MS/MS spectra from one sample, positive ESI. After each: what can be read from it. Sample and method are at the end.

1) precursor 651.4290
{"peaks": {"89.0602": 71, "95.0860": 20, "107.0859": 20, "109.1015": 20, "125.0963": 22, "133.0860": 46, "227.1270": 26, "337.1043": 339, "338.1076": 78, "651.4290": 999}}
Composition C31H64NaO12+; not identified further. Another ion of the same compound would help confirm this. RT 5.1 min.

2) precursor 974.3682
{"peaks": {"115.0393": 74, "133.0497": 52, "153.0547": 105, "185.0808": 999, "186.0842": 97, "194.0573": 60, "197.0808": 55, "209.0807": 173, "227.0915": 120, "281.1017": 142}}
Ion formula probably C40H64NO26+. RT 1.8 min.

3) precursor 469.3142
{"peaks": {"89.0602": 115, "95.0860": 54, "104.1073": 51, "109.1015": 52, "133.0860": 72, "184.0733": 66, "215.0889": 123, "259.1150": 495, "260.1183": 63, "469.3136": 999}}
C24H46NaO7+; most likely C24H46O7 as [M+Na]+. No structure assigned. Another ion of the same compound would help confirm this. RT 4.9 min.

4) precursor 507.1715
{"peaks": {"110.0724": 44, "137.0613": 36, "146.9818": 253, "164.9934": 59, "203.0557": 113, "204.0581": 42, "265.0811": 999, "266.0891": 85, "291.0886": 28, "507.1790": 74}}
Ion formula probably C16H38NaO12P2+. RT 1.6 min.

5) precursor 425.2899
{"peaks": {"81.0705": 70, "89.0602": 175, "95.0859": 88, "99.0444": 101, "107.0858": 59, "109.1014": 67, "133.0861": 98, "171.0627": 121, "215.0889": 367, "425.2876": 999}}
Small ions: 109.1014 C8H13+, 107.0858 C8H11+, 99.0444 C5H7O2+, 95.0859 C7H11+, 89.0602 C4H9O2+, 81.0705 C6H9+. No formula scored well. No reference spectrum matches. RT 4.9 min.

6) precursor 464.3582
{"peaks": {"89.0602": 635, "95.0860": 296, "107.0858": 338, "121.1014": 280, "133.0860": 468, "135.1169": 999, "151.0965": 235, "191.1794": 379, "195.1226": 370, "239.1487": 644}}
C24H50NO7+; most likely C24H46O7 as [M+NH4]+. No structure assigned. RT 4.9 min.

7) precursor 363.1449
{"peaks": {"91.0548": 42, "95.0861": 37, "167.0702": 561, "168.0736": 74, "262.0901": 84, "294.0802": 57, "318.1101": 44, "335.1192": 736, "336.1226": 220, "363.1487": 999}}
Small ions: 95.0861 C7H11+, 91.0548 C7H7+. No formula scored well. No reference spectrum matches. RT 3.7 min.

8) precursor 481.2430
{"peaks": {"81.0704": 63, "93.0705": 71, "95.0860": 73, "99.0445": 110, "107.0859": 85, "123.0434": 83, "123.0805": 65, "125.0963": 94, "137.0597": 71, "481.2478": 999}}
Small ions: 125.0963 C8H13O+, 123.0805 C8H11O+, 107.0859 C8H11+, 99.0445 C5H7O2+, 95.0860 C7H11+, 93.0705 C7H9+, 81.0704 C6H9+. Candidate ion formulas, none certain: C25H37O9+, score 0.86. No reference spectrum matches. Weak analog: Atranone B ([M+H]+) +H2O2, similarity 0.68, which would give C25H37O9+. RT 4.4 min.

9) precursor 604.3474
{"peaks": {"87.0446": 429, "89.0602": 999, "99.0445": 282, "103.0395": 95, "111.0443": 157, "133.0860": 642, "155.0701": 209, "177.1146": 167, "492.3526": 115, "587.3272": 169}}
Small ions: 111.0443 C6H7O2+, 103.0395 C4H7O3+, 99.0445 C5H7O2+, 89.0602 C4H9O2+, 87.0446 C4H7O2+. Candidate ion formulas, none certain: C33H50NO9+, score 0.50. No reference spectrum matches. RT 2.4 min.

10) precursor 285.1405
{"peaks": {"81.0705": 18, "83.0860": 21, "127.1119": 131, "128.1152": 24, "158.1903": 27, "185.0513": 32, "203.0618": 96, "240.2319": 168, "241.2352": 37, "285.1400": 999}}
Small ions: 127.1119 C8H15O+, 83.0860 C6H11+, 81.0705 C6H9+. No formula scored well. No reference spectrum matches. RT 4.5 min.

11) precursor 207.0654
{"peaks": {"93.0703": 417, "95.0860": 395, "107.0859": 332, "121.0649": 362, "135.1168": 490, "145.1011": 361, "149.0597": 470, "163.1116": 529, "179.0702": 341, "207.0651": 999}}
Precursor loses CO to 179.0702, C3H2O3 to 121.0649. Fragments: 149.0597 C9H9O2+, 121.0649 C8H9O+, 93.0703 C7H9+. Composition C11H11O4+; not identified further. RT 3.4 min.

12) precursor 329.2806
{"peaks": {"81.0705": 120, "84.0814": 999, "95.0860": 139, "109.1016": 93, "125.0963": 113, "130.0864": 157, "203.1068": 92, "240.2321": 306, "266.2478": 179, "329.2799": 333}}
C18H37N2O3+; most likely C18H36N2O3 as [M+H]+. No structure assigned. Class: Carboxylic acids and derivatives. RT 4.3 min.
Structure candidates for C18H36N2O3 [M+H]+, most likely first: Lauroyl Lysine, CCCCCCCCCCCC(=O)NCCCCC(N)C(=O)O (26%); Lys-C12:0, CCCCCCCCCCCC(=O)NC(CCCCN)C(=O)O (8%); other (66%)

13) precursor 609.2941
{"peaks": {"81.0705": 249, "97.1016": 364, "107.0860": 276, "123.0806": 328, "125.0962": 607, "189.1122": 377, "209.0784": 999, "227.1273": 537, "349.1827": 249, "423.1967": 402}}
Small ions: 125.0962 C8H13O+, 123.0806 C8H11O+, 107.0860 C8H11+, 97.1016 C7H13+, 81.0705 C6H9+. No formula scored well. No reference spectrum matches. RT 4.6 min.

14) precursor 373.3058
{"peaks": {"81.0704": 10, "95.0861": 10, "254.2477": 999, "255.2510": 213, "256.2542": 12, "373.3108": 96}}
Tentatively CCCCCCCCCCCCCC(=O)NCCN(CCO)CC(=O)O or a related isomer (C20H40N2O4, [M+H]+). RT 4.8 min.
Structure candidates for C20H40N2O4 [M+H]+, most likely first: CCCCCCCCCCCCCC(=O)NCCN(CCO)CC(=O)O (51%); other (49%)

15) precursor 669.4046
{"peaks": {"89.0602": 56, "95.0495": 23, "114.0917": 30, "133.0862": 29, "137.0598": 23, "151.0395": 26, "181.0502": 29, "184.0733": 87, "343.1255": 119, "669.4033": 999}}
Small ions: 114.0917 C6H12NO+, 95.0495 C6H7O+, 89.0602 C4H9O2+. No formula scored well. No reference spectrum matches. RT 3.3 min.

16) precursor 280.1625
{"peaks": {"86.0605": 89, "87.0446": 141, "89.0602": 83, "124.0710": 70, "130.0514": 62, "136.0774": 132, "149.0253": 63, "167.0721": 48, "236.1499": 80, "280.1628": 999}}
Small ions: 89.0602 C4H9O2+, 87.0446 C4H7O2+, 86.0605 C4H8NO+. No formula scored well. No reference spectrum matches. RT 0.8 min.

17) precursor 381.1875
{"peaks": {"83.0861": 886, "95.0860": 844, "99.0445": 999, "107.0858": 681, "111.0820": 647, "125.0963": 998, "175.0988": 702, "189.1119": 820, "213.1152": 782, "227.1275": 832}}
Small ions: 125.0963 C8H13O+, 107.0858 C8H11+, 99.0445 C5H7O2+, 95.0860 C7H11+, 83.0861 C6H11+. Candidate ion formulas, none certain: C15H29N2O9+, score 0.10. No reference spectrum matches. RT 3.8 min.

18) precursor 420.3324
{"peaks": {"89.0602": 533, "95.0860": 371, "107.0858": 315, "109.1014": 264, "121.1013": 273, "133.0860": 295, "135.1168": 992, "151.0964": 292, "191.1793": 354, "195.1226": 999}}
Main product ions: 195.1226 C8H19O5+, 135.1168 C10H15+. C22H46NO6+; most likely C22H42O6 as [M+NH4]+. No structure assigned. RT 4.9 min.

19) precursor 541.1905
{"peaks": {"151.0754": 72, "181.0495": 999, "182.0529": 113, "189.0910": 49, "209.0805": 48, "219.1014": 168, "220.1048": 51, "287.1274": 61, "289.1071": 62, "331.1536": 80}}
Ion formula probably C25H33O13+. Another ion of the same compound would help confirm this. RT 2.5 min.

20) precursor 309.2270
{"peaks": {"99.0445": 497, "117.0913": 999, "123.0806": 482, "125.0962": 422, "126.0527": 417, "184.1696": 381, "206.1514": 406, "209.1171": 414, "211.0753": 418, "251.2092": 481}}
Small ions: 117.0913 C6H13O2+, 99.0445 C5H7O2+. Candidate ion formulas, none certain: C15H33O6+, score 0.19. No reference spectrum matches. RT 2.9 min.

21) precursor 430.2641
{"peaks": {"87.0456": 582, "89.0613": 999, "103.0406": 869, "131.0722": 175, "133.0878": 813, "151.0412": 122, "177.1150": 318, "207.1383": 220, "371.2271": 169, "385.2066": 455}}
Precursor loses C2H7N to 385.2066. Ion formula probably C18H40NO10+. This scan alone may not settle the call. RT 2.0 min.

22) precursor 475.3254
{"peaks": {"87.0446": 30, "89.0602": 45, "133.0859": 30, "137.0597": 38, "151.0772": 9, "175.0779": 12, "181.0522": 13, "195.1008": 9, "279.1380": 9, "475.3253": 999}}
Tentatively O=C1CCCCC(=O)NCCCCCCNC(=O)CCCCC(=O)NCCCCCCN1 (C24H44N4O4, [M+Na]+). Class: Lactams. Another ion of the same compound would help confirm this. RT 2.5 min.

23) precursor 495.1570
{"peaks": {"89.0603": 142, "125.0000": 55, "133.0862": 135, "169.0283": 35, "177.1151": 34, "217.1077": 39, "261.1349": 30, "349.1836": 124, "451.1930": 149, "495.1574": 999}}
Small ions: 89.0603 C4H9O2+. No formula scored well. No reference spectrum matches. RT 1.5 min.

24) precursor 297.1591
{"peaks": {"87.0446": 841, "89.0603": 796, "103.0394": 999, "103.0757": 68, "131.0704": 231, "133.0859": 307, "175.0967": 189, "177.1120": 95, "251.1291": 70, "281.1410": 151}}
Reads as magnesium adduct ion (MgC17H23NO2+). RT 1.5 min.

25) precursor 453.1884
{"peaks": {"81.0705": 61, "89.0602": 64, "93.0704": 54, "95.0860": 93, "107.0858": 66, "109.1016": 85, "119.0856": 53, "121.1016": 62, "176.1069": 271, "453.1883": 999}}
Small ions: 121.1016 C9H13+, 119.0856 C9H11+, 109.1016 C8H13+, 107.0858 C8H11+, 95.0860 C7H11+, 93.0704 C7H9+, 89.0602 C4H9O2+, 81.0705 C6H9+. No formula scored well. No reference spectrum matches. RT 4.7 min.

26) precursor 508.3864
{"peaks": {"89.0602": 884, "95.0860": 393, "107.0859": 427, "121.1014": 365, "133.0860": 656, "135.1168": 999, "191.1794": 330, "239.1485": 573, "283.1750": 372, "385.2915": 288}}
Main product ions: 283.1750 C12H27O7+, 239.1485 C10H23O6+, 135.1168 C10H15+, 107.0859 C8H11+, 95.0860 C7H11+, 89.0602 C4H9O2+. C26H54NO8+; most likely C26H50O8 as [M+NH4]+. No structure assigned. RT 4.9 min.

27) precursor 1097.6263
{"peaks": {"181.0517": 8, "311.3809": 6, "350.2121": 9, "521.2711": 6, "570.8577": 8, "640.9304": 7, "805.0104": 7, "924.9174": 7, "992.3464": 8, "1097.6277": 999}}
Ion formula probably C48H98NaO25+. Another ion of the same compound would help confirm this. RT 3.0 min.

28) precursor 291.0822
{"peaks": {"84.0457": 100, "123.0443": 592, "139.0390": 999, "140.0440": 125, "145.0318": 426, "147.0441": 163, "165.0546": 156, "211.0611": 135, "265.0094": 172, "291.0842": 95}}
Small ions: 139.0390 C7H7O3+, 123.0443 C7H7O2+. No formula scored well. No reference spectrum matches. RT 0.9 min.

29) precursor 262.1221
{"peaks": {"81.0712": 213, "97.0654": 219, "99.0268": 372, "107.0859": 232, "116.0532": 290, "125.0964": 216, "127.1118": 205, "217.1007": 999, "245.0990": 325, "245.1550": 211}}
Precursor loses CH3NO to 217.1007. Small ions: 127.1118 C8H15O+, 125.0964 C8H13O+, 107.0859 C8H11+, 97.0654 C6H9O+. No formula scored well. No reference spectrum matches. RT 3.4 min.

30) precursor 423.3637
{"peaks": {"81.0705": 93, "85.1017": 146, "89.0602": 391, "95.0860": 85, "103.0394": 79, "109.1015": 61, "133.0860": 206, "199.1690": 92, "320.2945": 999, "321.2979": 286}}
Small ions: 109.1015 C8H13+, 103.0394 C4H7O3+, 95.0860 C7H11+, 89.0602 C4H9O2+, 85.1017 C6H13+, 81.0705 C6H9+. No formula scored well. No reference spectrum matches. RT 5.1 min.

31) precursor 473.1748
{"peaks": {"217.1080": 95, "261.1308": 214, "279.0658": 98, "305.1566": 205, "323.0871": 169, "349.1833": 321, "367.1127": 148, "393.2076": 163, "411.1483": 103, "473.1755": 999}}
Precursor loses HPO3 to 393.2076. Assigned ions: 349.1833 C14H30NaO8+, 305.1566 C12H26NaO7+, 261.1308 C10H22NaO6+. C16H35NaO12P+; most likely C16H35O12P as [M+Na]+. No structure assigned. RT 1.5 min.
Structure candidates for C16H35O12P [M+Na]+, most likely first: O=P(O)(O)OCCOCCOCCOCCOCCOCCOCCOCCO (in silico) (14%); other (86%)

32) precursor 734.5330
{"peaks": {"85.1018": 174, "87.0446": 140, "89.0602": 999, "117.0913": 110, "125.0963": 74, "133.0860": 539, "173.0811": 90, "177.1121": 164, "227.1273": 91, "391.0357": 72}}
Small ions: 125.0963 C8H13O+, 117.0913 C6H13O2+, 89.0602 C4H9O2+, 87.0446 C4H7O2+, 85.1018 C6H13+. Candidate ion formulas, none certain: C39H77NO9P+, score 0.76. If right, neutral C39H76NO9P, [M+H]+. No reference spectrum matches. RT 5.1 min.

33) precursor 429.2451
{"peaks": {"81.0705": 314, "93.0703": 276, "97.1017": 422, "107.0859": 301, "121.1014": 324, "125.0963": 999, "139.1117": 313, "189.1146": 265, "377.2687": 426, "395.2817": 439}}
Small ions: 125.0963 C8H13O+, 121.1014 C9H13+, 107.0859 C8H11+, 97.1017 C7H13+, 93.0703 C7H9+, 81.0705 C6H9+. No formula scored well. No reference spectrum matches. RT 4.3 min.

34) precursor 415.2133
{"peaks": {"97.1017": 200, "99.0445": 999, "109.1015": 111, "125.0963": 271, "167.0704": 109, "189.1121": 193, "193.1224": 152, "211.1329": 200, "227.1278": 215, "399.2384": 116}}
Small ions: 125.0963 C8H13O+, 109.1015 C8H13+, 99.0445 C5H7O2+, 97.1017 C7H13+. Candidate ion formulas, none certain: C24H31O6+, score 0.23. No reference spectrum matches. RT 4.4 min.

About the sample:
Organism: Homo sapiens
MS platform: Q Exactive
Preparation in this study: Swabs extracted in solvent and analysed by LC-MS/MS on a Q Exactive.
Material: skin swab
Project: MS Group 3 through 3
